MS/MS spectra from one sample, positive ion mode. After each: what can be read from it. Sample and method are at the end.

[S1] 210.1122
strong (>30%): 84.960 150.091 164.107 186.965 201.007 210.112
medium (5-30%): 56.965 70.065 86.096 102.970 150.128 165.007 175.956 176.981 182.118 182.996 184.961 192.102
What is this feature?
Ion formula probably C11H16NO3+. This scan alone may not settle the call. Some main peaks are unassigned, so the spectrum may be mixed. It comes off at 114 s.

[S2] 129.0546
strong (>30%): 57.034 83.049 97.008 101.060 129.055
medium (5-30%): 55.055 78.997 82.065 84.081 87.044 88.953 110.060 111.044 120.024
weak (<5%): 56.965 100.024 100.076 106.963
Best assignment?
Precursor loses H2O to 111.044, CO to 101.060, CH2O2 to 83.049, C2H2O3 to 55.055. By mass alone: 111.044 C6H7O2+, 101.060 C5H9O2+, 87.044 C4H7O2+, 83.049 C5H7O+, 57.034 C3H5O+, 55.055 C4H7+. No confident formula. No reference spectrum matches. It comes off at 114 s.

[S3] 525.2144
strong (>30%): 363.163 [C14H28NaO9+] 525.214 [C20H38NaO14+ (precursor)]
medium (5-30%): 198.005 199.169 [C12H23O2+] 287.277 305.156 [C12H26NaO7+] 364.170 428.854 472.806
weak (<5%): 200.974
What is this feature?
Ion formula probably C20H38NaO14+. It comes off at 115 s.

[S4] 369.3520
strong (>30%): 81.070 [C6H9+] 87.044 89.060 95.085 [C7H11+] 109.101 [C8H13+] 135.117 [C10H15+] 147.117 [C11H15+] 161.132 [C12H17+] 193.065 351.161 369.351 [C27H45+ (precursor)]
medium (5-30%): 97.101 [C7H13+] 107.085 [C8H11+] 121.101 [C9H13+] 133.086 149.133 [C11H17+] 175.148 [C13H19+] 263.106
Best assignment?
Ion formula probably C27H45+. It comes off at 116 s.
Structure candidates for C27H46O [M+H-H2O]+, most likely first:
- Cholesterol, CC(C)CCCC(C)C1CCC2C3CC=C4CC(O)CCC4(C)C3CCC12C, p=0.07
- 5alpha-cholest-7-en-3beta-ol, CC(C)CCCC(C)C1CCC2C3=CCC4CC(O)CCC4(C)C3CCC21C, p=0.03
- something else, p=0.90

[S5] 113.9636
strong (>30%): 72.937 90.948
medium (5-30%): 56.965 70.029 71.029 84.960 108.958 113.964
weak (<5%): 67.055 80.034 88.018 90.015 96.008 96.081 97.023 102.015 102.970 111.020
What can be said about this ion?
Probably not a sample metabolite as such: iron adduct ion, FeC2H4NO+. It comes off at 117 s.

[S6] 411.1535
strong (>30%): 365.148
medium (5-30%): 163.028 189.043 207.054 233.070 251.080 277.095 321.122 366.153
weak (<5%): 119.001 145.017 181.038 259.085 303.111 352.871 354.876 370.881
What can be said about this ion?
Precursor loses CH2O2 to 365.148. Formula candidates: C14H27N4O8S+ (83% of fragment height). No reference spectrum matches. It comes off at 118 s.

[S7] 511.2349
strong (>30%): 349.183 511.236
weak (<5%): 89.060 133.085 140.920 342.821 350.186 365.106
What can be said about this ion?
Precursor loses C6H10O5 to 349.183. Formula candidates: C26H39O8S+ (87% of fragment height). The first would be C26H38O8S as [M+H]+. Under C26H39O8S+: fragment formulas: 365.106 C18H21O6S+, 349.183 C20H29O3S+. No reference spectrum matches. It comes off at 120 s.

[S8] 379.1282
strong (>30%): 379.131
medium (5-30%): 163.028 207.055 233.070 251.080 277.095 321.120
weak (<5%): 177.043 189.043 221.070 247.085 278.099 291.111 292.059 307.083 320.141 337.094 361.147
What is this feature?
Reads as metal adduct ion. It comes off at 121 s.

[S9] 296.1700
strong (>30%): 87.044 [C4H7O2+] 89.060 [C4H9O2+] 103.039 [C4H7O3+]
medium (5-30%): 59.050 [C3H7O+] 103.075 [C5H11O2+] 131.070 [C6H11O3+] 133.086 136.076 147.065 [C6H11O4+] 175.097 [C8H15O4+] 177.112 [C8H17O4+] 191.091 [C8H15O5+] 232.928 250.939 251.149 [C11H23O6+] 269.159 [C11H25O7+] 279.143 [C12H23O7+] 296.171 [C12H26NO7+ (precursor)]
Best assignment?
Tentatively 1,4,7,10,13,16-hexaoxacyclooctadecan-2-one, O=C1COCCOCCOCCOCCOCCO1 (C12H22O7, [M+NH4]+). It comes off at 122 s.
Structure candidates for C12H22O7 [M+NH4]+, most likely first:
- 1,4,7,10,13,16-hexaoxacyclooctadecan-2-one, O=C1COCCOCCOCCOCCOCCO1, p=0.65
- something else, p=0.35

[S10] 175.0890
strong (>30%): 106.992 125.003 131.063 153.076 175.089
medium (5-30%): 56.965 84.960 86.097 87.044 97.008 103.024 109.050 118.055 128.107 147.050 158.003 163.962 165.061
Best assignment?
By mass alone: 128.107 C7H14NO+, 86.097 C5H12N+. No confident formula. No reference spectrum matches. It comes off at 122 s.

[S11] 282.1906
strong (>30%): 89.060 [C4H9O2+] 133.086
medium (5-30%): 177.112 [C8H17O4+] 282.191 [C12H28NO6+ (precursor)]
weak (<5%): 87.044 90.063 107.070 232.929 235.951 236.948 258.937 258.963 264.995 265.164
Which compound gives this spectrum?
[M+NH4]+ of C12H24O6, probably 18-Crown-6, C1COCCOCCOCCOCCOCCO1. It comes off at 123 s.
Structure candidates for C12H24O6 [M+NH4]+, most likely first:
- 18-Crown-6, C1COCCOCCOCCOCCOCCO1, p=0.79
- something else, p=0.21

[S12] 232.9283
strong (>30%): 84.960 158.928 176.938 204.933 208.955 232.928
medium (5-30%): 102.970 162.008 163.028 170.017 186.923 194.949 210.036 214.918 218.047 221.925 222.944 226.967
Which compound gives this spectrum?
Reads as inorganic or metal-containing ion. It comes off at 124 s.

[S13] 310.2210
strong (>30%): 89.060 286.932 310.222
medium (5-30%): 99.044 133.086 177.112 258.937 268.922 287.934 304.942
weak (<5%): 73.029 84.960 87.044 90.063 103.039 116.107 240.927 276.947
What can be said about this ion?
Ion formula probably C14H32NO6+. This scan alone may not settle the call. It comes off at 125 s.

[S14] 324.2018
strong (>30%): 87.044 [C4H7O2+] 89.060 [C4H9O2+] 103.039 [C4H7O3+] 183.078 324.202 [C14H30NO7+ (precursor)]
medium (5-30%): 59.049 [C3H7O+] 81.070 [C6H9+] 131.070 [C6H11O3+] 133.086 147.065 [C6H11O4+] 279.143 [C12H23O7+] 301.898
weak (<5%): 161.065 232.928 250.937 296.927 306.908 321.888
What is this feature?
Ion formula probably C14H30NO7+. Another ion of the same compound would help confirm this. It comes off at 126 s.

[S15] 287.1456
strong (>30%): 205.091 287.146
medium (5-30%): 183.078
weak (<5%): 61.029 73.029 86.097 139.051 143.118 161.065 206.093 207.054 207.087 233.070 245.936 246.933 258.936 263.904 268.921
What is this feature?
Ion formula probably C12H24NaO6+. Another ion of the same compound would help confirm this. It comes off at 129 s.

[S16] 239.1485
strong (>30%): 89.060 [C4H9O2+ (*CCOCCO)] 133.086
medium (5-30%): 84.960 181.083 210.036 216.950 234.961
weak (<5%): 103.039 107.070 151.096 177.112 188.023 195.123 198.001 216.013 217.028 221.113 239.147 [C10H23O6+ (precursor)]
What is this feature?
[M+H]+ of C10H22O6, probably pentaethylene glycol, OCCOCCOCCOCCOCCO. Likely class: Organooxygen compounds. It comes off at 130 s.
Structure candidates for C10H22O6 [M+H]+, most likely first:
- pentaethylene glycol, OCCOCCOCCOCCOCCO, p=0.85
- something else, p=0.15

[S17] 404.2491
strong (>30%): 87.044 [C4H7O2+]
medium (5-30%): 89.060 [C4H9O2+] 113.060 [C6H9O2+] 131.070 [C6H11O3+] 133.086 175.096 [C8H15O4+]
weak (<5%): 59.050 69.034 73.029 [C3H5O2+] 73.065 88.047 95.049 117.091 157.086 351.202 353.059 363.044 371.070
Identity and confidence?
Ion formula probably C16H38NO10+. Another ion of the same compound would help confirm this. It comes off at 132 s.

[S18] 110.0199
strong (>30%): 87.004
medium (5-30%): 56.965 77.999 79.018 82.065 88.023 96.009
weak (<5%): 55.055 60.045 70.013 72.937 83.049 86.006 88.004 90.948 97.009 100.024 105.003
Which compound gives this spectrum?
Probably not a sample metabolite as such: magnesium adduct ion, MgC2H4N3O+. This scan alone may not settle the call. It comes off at 133 s.

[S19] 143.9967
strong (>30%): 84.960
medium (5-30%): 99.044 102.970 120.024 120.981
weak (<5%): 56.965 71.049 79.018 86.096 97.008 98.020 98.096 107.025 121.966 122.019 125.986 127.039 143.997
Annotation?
Reads as inorganic or metal-containing ion. This scan alone may not settle the call. It comes off at 133 s.

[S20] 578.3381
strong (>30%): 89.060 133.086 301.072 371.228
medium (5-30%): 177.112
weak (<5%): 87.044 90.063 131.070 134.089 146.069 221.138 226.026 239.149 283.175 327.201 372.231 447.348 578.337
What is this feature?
Likely formula C28H44N6O7 ([M+H]+, ion C28H45N6O7+). What was isolated is the M+1 isotope of that ion. It comes off at 134 s.

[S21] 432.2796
strong (>30%): 87.044 [C4H7O2+] 89.060 [C4H9O2+ (*CCOCCO)] 133.086
medium (5-30%): 73.029 [C3H5O2+] 103.039 [C4H7O3+] 113.060 [C6H9O2+] 131.070 [C6H11O3+] 159.065 [C7H11O4+] 175.096 [C8H15O4+] 177.112 [C8H17O4+ (*CCOCCOCCOCCO)] 351.202 [C16H31O8+]
weak (<5%): 59.050 [C3H7O+] 88.047 95.049 117.091 157.086 219.123 [C10H19O5+] 397.208
What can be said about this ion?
[M+NH4]+ of C18H38O10, probably Nonaethylene glycol, OCCOCCOCCOCCOCCOCCOCCOCCOCCO. Likely class: Organooxygen compounds. It comes off at 135 s.
Structure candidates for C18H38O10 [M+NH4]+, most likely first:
- Nonaethylene glycol, OCCOCCOCCOCCOCCOCCOCCOCCOCCO, p=0.77
- something else, p=0.23

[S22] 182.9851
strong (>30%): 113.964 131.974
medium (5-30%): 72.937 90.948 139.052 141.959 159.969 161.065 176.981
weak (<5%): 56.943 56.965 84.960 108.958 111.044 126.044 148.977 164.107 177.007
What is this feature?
Reads as inorganic or metal-containing ion. It comes off at 135 s.

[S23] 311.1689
strong (>30%): 73.029 [C3H5O2+] 89.060 [C4H9O2+ (*CCOCCO)] 133.086
medium (5-30%): 87.044 [C4H7O2+] 177.112 [C8H17O4+ (*CCOCCOCCOCCO)] 231.054 283.175 [C12H27O7+] 288.928
weak (<5%): 84.960 90.063 99.044 107.070 115.075 214.121 239.149 260.933 270.918 287.933
Best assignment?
[M+H]+ of C13H26O8, probably O=COCCOCCOCCOCCOCCOCCO. It comes off at 135 s.
Structure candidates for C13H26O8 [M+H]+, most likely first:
- O=COCCOCCOCCOCCOCCOCCO, p=0.71
- O=C(O)CCOCCOCCOCCOCCOCCO, p=0.03
- something else, p=0.26

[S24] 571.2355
strong (>30%): 571.235 [C22H44KO14+ (precursor)]
medium (5-30%): 87.044 [C4H7O2+] 89.060 [C4H9O2+] 133.086 220.149 227.201 [C14H27O2+] 233.068 265.304 375.170 407.194 408.192 [C20H33KO6+•] 409.172
weak (<5%): 63.944
Identity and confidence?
Ion formula probably C22H44KO14+. Another ion of the same compound would help confirm this. It comes off at 136 s.

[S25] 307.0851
strong (>30%): 124.087 [C6H10N3+ (*Nc1nc(C)cc(C)n1)] 204.044 [C6H10N3O3S+] 307.085 [C13H15N4O3S+ (precursor)]
medium (5-30%): 87.044 [C4H7O2+] 89.060 93.033 [C6H5O+] 107.086 [C8H11+] 120.044 [C7H6NO+ (*c1ccc(NC=O)cc1)] 123.079 [C6H9N3+•] 136.039 [C7H6NO2+] 148.051 [C7H6N3O+] 184.006 [C7H6NO3S+ (*S(=O)(=O)c1ccc(NC=O)cc1)] 241.108 [C13H13N4O+]
weak (<5%): 65.039 [C5H5+] 122.071 [C6H8N3+ (*Nc1nc(C)cc(C)n1)] 138.055 [C7H8NO2+] 149.096 [C10H13O+] 157.050
Which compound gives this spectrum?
[M+H]+ of C13H14N4O3S, probably Cc1cc(C)nc(NS(=O)(=O)c2ccc(NC=O)cc2)n1. It comes off at 136 s.
Structure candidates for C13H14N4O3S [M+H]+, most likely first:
- Cc1cc(C)nc(NS(=O)(=O)c2ccc(NC=O)cc2)n1, p=0.72
- something else, p=0.28

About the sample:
Species: Homo sapiens
Mass spectrometer: Q Exactive
Study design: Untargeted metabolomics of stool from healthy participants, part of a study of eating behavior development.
This injection: clinical group: healthy; material: stool; extract: ethanol-water (9:1); method: C18 RP-UHPLC, Q Exactive, positive mode
Study: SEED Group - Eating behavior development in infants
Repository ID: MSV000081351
